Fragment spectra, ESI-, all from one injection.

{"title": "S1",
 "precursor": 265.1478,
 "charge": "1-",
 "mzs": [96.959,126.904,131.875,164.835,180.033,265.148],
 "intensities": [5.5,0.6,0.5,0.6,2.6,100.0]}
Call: Tentative composition C12H25O4S-. Retention 1104 s. Collision energy 25.

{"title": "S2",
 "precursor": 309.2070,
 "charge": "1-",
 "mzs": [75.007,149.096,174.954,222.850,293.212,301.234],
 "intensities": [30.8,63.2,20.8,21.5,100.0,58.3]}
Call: Tentative composition C18H29O4-. A better scan would help confirm this. Retention 1129 s. Collision energy 25.

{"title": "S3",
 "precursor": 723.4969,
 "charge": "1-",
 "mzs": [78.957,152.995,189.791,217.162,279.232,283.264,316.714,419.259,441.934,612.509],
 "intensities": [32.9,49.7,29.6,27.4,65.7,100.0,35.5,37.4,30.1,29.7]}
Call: Ion C41H72O8P-, likely [M-H]- of C41H73O8P; structure open. Retention 1102 s. Collision energy 25.

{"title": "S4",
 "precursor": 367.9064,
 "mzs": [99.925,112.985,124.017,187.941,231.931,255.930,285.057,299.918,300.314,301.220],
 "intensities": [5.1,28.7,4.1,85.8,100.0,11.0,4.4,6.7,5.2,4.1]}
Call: Likely inorganic or metal-containing ion. Retention 1096 s. Collision energy 25.

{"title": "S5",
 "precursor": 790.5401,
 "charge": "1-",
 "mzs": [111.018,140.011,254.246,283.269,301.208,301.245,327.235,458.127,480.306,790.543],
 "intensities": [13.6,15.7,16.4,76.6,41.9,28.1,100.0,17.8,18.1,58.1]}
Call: The ion is C45H77NO8P-. Retention 1112 s. Collision energy 25.

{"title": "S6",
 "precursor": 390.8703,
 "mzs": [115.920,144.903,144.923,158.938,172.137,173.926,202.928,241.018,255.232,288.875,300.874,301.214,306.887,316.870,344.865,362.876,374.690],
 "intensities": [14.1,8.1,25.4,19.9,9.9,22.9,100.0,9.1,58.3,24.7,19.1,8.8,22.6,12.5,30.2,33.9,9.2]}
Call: Likely inorganic or metal-containing ion. Retention 1121 s. Collision energy 25.

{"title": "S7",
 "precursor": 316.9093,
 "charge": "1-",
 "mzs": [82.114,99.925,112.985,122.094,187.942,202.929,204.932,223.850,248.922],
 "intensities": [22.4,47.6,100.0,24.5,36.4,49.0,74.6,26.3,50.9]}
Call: Likely inorganic or metal-containing ion. The spectrum may be mixed. Retention 1122 s. Collision energy 25.

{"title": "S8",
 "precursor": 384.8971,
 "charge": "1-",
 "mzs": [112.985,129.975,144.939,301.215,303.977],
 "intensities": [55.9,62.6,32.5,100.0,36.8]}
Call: Likely inorganic or metal-containing ion. Retention 1125 s. Collision energy 25.

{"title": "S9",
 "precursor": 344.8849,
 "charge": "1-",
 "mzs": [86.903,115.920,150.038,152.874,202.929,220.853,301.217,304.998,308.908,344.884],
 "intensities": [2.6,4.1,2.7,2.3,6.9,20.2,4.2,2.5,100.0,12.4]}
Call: Likely inorganic or metal-containing ion. Retention 1118 s. Collision energy 25.

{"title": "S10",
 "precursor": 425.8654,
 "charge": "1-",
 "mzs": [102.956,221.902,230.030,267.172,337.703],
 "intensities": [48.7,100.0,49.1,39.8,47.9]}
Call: Likely inorganic or metal-containing ion. Retention 1142 s. Collision energy 25.

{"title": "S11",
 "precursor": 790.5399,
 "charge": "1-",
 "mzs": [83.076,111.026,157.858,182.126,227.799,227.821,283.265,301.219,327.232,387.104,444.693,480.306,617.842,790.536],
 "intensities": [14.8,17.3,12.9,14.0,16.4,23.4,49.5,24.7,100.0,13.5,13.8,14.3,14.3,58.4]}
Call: Ion C45H77NO8P-, likely [M-H]- of C45H78NO8P; structure open. Retention 1140 s. Collision energy 25.

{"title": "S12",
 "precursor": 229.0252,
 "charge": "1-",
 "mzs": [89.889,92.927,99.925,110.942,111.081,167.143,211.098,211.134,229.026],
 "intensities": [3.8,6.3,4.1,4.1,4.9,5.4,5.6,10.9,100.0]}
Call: Likely inorganic or metal-containing ion. A better scan would help confirm this. The spectrum may be mixed. Retention 1108 s. Collision energy 25.

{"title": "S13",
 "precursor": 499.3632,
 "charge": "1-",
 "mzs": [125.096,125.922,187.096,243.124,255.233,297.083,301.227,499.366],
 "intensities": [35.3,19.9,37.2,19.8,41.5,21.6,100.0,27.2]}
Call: The ion is C28H51O7-. A better scan would help confirm this. Retention 1116 s. Collision energy 25.

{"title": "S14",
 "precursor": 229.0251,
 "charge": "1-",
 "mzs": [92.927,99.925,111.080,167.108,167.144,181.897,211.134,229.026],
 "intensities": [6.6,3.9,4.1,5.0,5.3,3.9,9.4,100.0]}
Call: Likely inorganic or metal-containing ion. A better scan would help confirm this. The spectrum may be mixed. Retention 1139 s. Collision energy 25.

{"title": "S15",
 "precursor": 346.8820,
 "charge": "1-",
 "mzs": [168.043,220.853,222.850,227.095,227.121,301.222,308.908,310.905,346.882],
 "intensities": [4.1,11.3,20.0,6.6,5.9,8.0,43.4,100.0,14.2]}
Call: Likely inorganic or metal-containing ion. Retention 1109 s. Collision energy 25.

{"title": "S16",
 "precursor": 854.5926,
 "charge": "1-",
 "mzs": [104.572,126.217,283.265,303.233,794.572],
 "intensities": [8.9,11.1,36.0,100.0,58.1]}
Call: Lipid PC 38:4 (C46H84NO8P, [M+HCOO]-); chains and positions are not fixed. Retention 1109 s. Collision energy 25.
Annotated peaks: m/z 283.265 C18H35O2- | m/z 303.233 C20H31O2- | m/z 794.572 C45H81NO8P-

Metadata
Species: Mus musculus
Mass spectrometer: Thermo Q Exactive Plus Orbitrap
This injection: material: liver; method: negative mode, reversed phase C18; genotype: wild type; treatment: 24 h fasting then N-acetylcysteine; time: 3 h NAC; chromatography: Reversed phase; ACQUITY UPLC CSH C18 (100 x 2.1mm,1.7um)
Title: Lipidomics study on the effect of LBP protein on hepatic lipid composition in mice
